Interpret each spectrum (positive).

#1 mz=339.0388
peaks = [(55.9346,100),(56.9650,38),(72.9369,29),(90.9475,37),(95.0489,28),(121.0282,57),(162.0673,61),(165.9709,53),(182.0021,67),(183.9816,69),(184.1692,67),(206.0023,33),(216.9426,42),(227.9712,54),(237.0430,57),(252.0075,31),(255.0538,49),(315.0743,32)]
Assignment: Likely iron adduct ion: FeC13H17NO6+. Retention time: 1.7 min.

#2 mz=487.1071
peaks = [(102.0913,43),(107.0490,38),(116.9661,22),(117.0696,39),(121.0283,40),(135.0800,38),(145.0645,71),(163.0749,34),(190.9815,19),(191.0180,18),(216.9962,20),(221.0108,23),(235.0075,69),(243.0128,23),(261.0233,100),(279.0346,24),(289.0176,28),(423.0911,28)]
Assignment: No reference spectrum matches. Formula: undetermined. Mass differences fit CH2O2 + H2O to 423.0911. Small ions: 135.0800 C9H11O+, 117.0696 C9H9+, 107.0490 C7H7O+, 102.0913 C5H12NO+. Retention time: 1.7 min.

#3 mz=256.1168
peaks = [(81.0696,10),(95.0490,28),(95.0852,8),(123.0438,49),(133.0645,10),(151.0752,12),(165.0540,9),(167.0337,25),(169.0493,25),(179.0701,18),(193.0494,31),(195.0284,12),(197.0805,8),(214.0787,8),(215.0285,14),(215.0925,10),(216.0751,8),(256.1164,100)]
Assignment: Best ion formula, uncertain: C12H18NO5+. A better scan would help confirm this. Retention time: 1.7 min.
Peak formulas, by exact mass: m/z 81.0696 C6H9+ | m/z 95.0490 C6H7O+ | m/z 95.0852 C7H11+ | m/z 123.0438 C7H7O2+ | m/z 133.0645 C9H9O+ | m/z 151.0752 C9H11O2+ | m/z 165.0540 C9H9O3+ (loss of C3H9NO2) | m/z 167.0337 C8H7O4+ (loss of C4H11NO) | m/z 169.0493 C8H9O4+ (loss of C4H9NO) | m/z 179.0701 C10H11O3+ (loss of C2H7NO2) | m/z 193.0494 C10H9O4+ (loss of C2H9NO) | m/z 197.0805 C10H13O4+ (loss of C2H5NO) | m/z 256.1164 C12H18NO5+ (precursor)

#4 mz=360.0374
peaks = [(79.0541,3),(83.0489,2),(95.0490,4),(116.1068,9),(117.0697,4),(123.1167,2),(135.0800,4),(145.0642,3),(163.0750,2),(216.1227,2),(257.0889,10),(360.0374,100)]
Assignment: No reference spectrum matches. Ranked ion formulas (unconfirmed): C12H17ClNNaO6P+, score 0.10. Small ions: 135.0800 C9H11O+, 123.1167 C9H15+, 117.0697 C9H9+, 116.1068 C6H14NO+, 95.0490 C6H7O+, 83.0489 C5H7O+, 79.0541 C6H7+. Retention time: 1.7 min.

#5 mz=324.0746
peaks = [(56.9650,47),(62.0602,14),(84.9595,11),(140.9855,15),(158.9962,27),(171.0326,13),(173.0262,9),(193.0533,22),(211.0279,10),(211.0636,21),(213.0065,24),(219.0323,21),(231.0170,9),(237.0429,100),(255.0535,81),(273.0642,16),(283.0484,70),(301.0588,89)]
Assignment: Reads as metal adduct ion. Retention time: 1.8 min.

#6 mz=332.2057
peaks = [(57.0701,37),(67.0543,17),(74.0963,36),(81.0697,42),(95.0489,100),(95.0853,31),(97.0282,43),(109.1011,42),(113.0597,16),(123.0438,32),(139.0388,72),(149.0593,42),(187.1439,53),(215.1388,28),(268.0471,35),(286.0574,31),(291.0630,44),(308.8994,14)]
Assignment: Best ion formula, uncertain: C16H30NO6+. A better scan would help confirm this. Retention time: 1.8 min.
Peak formulas, by exact mass: m/z 57.0701 C4H9+ | m/z 67.0543 C5H7+ | m/z 81.0697 C6H9+ | m/z 95.0489 C6H7O+ | m/z 95.0853 C7H11+ | m/z 97.0282 C5H5O2+ | m/z 109.1011 C8H13+ | m/z 113.0597 C6H9O2+ | m/z 123.0438 C7H7O2+ | m/z 139.0388 C7H7O3+ | m/z 149.0593 C9H9O2+

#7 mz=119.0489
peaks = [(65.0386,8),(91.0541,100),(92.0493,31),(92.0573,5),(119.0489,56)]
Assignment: Composition C8H7O+; not identified further. Retention time: 1.8 min.
Peak formulas, by exact mass: m/z 65.0386 C5H5+ (loss of C3H2O) | m/z 91.0541 C7H7+ (loss of CO) | m/z 119.0489 C8H7O+ (precursor)
Structure candidates for C8H8O2 [M+H-H2O]+, most likely first: Phenylacetic acid, O=C(O)Cc1ccccc1 0.30 | not listed 0.70

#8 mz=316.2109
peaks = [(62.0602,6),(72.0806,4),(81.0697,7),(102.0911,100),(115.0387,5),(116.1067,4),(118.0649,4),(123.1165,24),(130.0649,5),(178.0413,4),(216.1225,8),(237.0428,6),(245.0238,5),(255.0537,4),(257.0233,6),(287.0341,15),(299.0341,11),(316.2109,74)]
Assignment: Tentatively COC(=O)CCC(=O)OCCN1C(C)(C)CC(O)CC1(C)C or a related isomer (C16H29NO5, [M+H]+). Retention time: 1.8 min.
Peak formulas, by exact mass: m/z 62.0602 C2H8NO+ | m/z 72.0806 C4H10N+ | m/z 81.0697 C6H9+ | m/z 102.0911 C5H12NO+ | m/z 115.0387 C5H7O3+ | m/z 116.1067 C6H14NO+ | m/z 123.1165 C9H15+ | m/z 130.0649 C9H8N+ | m/z 216.1225 C10H18NO4+ | m/z 316.2109 C16H30NO5+ (precursor)
Structure candidates for C16H29NO5 [M+H]+, most likely first: COC(=O)CCC(=O)OCCN1C(C)(C)CC(O)CC1(C)C 0.12 | C=C(CC(=O)OC)OOCCN1C(C)(C)CC(O)CC1(C)C 0.03 | not listed 0.85

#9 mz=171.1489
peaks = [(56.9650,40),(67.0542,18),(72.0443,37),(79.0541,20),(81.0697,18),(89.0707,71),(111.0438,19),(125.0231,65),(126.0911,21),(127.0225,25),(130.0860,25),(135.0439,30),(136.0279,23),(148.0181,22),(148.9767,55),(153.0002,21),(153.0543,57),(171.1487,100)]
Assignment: Best ion formula, uncertain: C9H19N2O+. Much of the strong signal is not assigned to this ion. Retention time: 1.8 min.

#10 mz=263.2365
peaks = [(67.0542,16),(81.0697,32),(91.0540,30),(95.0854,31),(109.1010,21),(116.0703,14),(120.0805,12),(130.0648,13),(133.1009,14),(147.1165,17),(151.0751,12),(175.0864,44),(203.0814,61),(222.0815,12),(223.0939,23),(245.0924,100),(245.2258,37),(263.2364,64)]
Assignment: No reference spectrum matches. Formula: undetermined. Mass differences fit H2O to 245.2258. Small ions: 147.1165 C11H15+, 133.1009 C10H13+, 109.1010 C8H13+, 95.0854 C7H11+, 91.0540 C7H7+, 81.0697 C6H9+, 67.0542 C5H7+. Retention time: 1.8 min.

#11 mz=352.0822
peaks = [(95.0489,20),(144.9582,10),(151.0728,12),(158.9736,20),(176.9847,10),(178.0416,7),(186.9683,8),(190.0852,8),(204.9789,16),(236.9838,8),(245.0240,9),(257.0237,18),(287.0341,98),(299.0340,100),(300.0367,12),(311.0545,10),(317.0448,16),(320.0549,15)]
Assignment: C13H20Cl2N3O4+; most likely C13H16Cl2N2O4 as [M+NH4]+. No structure assigned. Retention time: 1.8 min.
Peak formulas, by exact mass: m/z 95.0489 C6H7O+ | m/z 151.0728 C7H9N3O+• | m/z 178.0416 C10H9ClN+ | m/z 190.0852 C11H12NO2+ | m/z 245.0240 C10H11Cl2N2O+ | m/z 257.0237 C11H11Cl2N2O+ (loss of C2H9NO3) | m/z 287.0341 C12H13Cl2N2O2+ (loss of CH7NO2) | m/z 299.0340 C13H13Cl2N2O2+ (loss of 2 H2O + NH3) | m/z 311.0545 C11H17Cl2N2O4+ (loss of C2H3N) | m/z 317.0448 C13H15Cl2N2O3+ (loss of H2O + NH3) | m/z 320.0549 C12H16Cl2N3O3+ (loss of CH4O)
Structure candidates for C13H16Cl2N2O4 [M+NH4]+, most likely first: CC(=O)Nc1ccc(C(O)C(CO)NC(=O)C(Cl)Cl)cc1 0.47 | not listed 0.53

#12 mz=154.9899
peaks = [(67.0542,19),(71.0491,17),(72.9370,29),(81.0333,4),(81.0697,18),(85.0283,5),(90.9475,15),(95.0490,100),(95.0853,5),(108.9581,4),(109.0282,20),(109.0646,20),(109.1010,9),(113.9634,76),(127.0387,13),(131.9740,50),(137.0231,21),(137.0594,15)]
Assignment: Likely iron adduct ion: FeC4H7N2O+. A better scan would help confirm this. Retention time: 1.8 min.

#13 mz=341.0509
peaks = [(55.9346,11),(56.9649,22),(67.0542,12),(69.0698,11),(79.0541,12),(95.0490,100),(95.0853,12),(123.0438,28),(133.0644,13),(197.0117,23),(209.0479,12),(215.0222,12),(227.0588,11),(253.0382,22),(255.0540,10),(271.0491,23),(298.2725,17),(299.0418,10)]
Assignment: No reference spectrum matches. Formula: undetermined. Small ions: 123.0438 C7H7O2+, 95.0853 C7H11+, 95.0490 C6H7O+, 79.0541 C6H7+, 69.0698 C5H9+, 67.0542 C5H7+. Retention time: 1.9 min.

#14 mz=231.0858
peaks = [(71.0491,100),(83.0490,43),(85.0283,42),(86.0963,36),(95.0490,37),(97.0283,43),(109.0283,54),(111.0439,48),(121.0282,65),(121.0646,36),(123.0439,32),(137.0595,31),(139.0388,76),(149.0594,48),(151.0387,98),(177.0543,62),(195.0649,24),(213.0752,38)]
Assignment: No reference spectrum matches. Formula: undetermined. Mass differences fit H2O to 213.0752, 2 H2O to 195.0649, 3 H2O to 177.0543, C6H10O4 to 85.0283. Small ions: 139.0388 C7H7O3+, 123.0439 C7H7O2+, 121.0646 C8H9O+, 111.0439 C6H7O2+, 109.0283 C6H5O2+, 97.0283 C5H5O2+, 95.0490 C6H7O+, 85.0283 C4H5O2+, 83.0490 C5H7O+, 71.0491 C4H7O+. Retention time: 1.9 min.

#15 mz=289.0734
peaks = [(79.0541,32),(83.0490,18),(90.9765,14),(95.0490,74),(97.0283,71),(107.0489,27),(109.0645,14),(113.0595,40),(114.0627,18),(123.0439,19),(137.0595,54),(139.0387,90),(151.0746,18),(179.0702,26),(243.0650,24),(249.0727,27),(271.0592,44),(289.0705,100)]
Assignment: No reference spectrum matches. Ranked ion formulas (unconfirmed): C15H14ClN2O2+, score 0.71. If right, neutral C15H13ClN2O2, [M+H]+. Assuming C15H14ClN2O2+: main product ions: 151.0746 C9H11O2+, 137.0595 C8H9O2+, 123.0439 C7H7O2+, 113.0595 C6H9O2+, 109.0645 C7H9O+, 107.0489 C7H7O+, 97.0283 C5H5O2+, 95.0490 C6H7O+, 83.0490 C5H7O+, 79.0541 C6H7+. Retention time: 1.9 min.

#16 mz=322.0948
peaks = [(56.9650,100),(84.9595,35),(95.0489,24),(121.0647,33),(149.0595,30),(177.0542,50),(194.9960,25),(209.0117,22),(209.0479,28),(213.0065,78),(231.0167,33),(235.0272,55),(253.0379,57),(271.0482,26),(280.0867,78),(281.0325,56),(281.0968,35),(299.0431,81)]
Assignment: C12H20NO7S+; most likely C12H16O7S as [M+NH4]+. No structure assigned. Retention time: 1.9 min.
Peak formulas, by exact mass: m/z 95.0489 C6H7O+ | m/z 121.0647 C8H9O+ | m/z 149.0595 C9H9O2+ | m/z 177.0542 C10H9O3+ | m/z 194.9960 C5H7O6S+ | m/z 209.0117 C6H9O6S+ | m/z 209.0479 C7H13O5S+ | m/z 213.0065 C5H9O7S+ | m/z 235.0272 C8H11O6S+ (loss of C4H9NO) | m/z 253.0379 C8H13O7S+ (loss of C4H7N)

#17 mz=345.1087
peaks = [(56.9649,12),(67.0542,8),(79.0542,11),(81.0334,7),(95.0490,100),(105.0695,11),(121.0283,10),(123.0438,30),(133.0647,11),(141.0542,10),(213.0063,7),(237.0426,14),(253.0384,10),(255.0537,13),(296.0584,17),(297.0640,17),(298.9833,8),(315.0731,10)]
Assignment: Reads as metal adduct ion. Retention time: 1.9 min.

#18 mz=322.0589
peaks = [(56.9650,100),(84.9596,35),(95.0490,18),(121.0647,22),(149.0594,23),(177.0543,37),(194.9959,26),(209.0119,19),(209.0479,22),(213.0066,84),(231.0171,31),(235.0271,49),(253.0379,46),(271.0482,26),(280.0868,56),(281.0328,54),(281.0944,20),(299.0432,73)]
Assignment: Likely calcium adduct ion: CaC13H16NO6+. Retention time: 1.9 min.

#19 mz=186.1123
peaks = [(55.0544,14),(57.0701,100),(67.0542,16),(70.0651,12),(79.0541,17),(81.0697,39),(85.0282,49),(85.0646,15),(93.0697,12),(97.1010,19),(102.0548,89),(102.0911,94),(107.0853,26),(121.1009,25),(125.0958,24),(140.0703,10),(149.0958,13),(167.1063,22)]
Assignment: C9H16NO3+; most likely C9H15NO3 as [M+H]+. No structure assigned. Retention time: 1.9 min.
Peak formulas, by exact mass: m/z 55.0544 C4H7+ | m/z 57.0701 C4H9+ | m/z 67.0542 C5H7+ | m/z 70.0651 C4H8N+ | m/z 79.0541 C6H7+ | m/z 81.0697 C6H9+ | m/z 85.0282 C4H5O2+ | m/z 85.0646 C5H9O+ | m/z 93.0697 C7H9+ (loss of C2H7NO3) | m/z 97.1010 C7H13+ (loss of C2H3NO3) | m/z 102.0548 C4H8NO2+ (loss of C5H8O) | m/z 102.0911 C5H12NO+ (loss of C4H4O2) | m/z 107.0853 C8H11+ (loss of CH5NO3) | m/z 125.0958 C8H13O+ (loss of CH3NO2) | m/z 140.0703 C7H10NO2+ (loss of C2H6O)
Structure candidates for C9H15NO3 [M+H]+, most likely first: CC(=O)CC(=O)NC(=O)CC(C)C (in silico) 0.07 | 2-methyl-N-(3-oxobutanoyl)butanamide, CCC(C)C(=O)NC(=O)CC(C)=O 0.06 | N-(3-oxobutanoyl)pentanamide, CCCCC(=O)NC(=O)CC(C)=O 0.04 | not listed 0.83

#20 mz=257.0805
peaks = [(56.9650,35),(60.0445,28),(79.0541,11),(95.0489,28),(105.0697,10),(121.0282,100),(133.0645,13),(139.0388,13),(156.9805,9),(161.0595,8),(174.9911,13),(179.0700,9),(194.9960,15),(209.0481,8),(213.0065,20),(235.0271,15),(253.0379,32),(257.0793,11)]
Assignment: C15H13O4+; most likely C15H12O4 as [M+H]+. No structure assigned. Retention time: 1.9 min.
Peak formulas, by exact mass: m/z 79.0541 C6H7+ | m/z 95.0489 C6H7O+ | m/z 105.0697 C8H9+ | m/z 121.0282 C7H5O2+ | m/z 133.0645 C9H9O+ | m/z 139.0388 C7H7O3+ | m/z 161.0595 C10H9O2+ (loss of C5H4O2) | m/z 257.0793 C15H13O4+ (precursor)

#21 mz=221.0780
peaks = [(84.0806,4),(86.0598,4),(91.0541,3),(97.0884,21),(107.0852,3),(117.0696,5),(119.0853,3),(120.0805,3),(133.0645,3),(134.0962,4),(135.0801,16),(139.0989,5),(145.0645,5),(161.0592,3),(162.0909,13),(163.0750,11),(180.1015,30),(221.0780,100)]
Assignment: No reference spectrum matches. Formula: undetermined. Small ions: 135.0801 C9H11O+, 119.0853 C9H11+, 107.0852 C8H11+, 91.0541 C7H7+, 86.0598 C4H8NO+, 84.0806 C5H10N+. Retention time: 1.9 min.

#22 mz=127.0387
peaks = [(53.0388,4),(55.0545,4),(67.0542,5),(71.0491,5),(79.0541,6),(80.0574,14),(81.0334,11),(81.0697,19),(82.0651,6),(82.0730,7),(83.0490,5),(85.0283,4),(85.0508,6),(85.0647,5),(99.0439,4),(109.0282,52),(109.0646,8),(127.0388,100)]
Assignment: Composition C6H7O3+; not identified further. Retention time: 1.9 min.

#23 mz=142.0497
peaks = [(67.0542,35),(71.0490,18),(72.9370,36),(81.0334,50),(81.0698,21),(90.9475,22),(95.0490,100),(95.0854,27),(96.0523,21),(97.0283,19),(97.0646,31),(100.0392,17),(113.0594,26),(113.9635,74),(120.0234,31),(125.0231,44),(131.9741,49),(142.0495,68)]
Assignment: Composition C6H8NO3+; not identified further. Retention time: 2.0 min.

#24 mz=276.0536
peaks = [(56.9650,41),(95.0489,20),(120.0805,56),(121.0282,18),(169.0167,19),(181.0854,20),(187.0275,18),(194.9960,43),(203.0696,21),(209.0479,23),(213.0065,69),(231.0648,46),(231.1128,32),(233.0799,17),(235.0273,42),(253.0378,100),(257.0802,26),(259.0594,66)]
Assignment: Reads as metal adduct ion. Retention time: 2.0 min.

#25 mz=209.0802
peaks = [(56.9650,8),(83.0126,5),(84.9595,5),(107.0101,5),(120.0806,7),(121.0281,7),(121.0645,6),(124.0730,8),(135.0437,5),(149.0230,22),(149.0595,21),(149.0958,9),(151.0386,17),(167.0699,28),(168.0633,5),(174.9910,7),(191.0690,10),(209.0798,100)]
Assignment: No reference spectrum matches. Ranked ion formulas (unconfirmed): C11H13O4+, score 0.83. Assuming C11H13O4+: main product ions: 191.0690 C11H11O3+, 167.0699 C9H11O3+, 151.0386 C8H7O3+, 149.0595 C9H9O2+, 149.0230 C8H5O3+, 135.0437 C8H7O2+, 121.0645 C8H9O+, 121.0281 C7H5O2+, 83.0126 C4H3O2+. Mass differences fit H2O to 191.0690, C2H2O to 167.0699, C2H4O2 to 149.0595. Retention time: 2.0 min.

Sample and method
Source: Alternaria
Acquired on: Q Exactive
Method: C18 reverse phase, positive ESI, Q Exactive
Material: fungal culture extract
Time: 3 weeks
Extract: ethyl acetate
Data set: Chemical and Genetic Fungal Diversity
Accession: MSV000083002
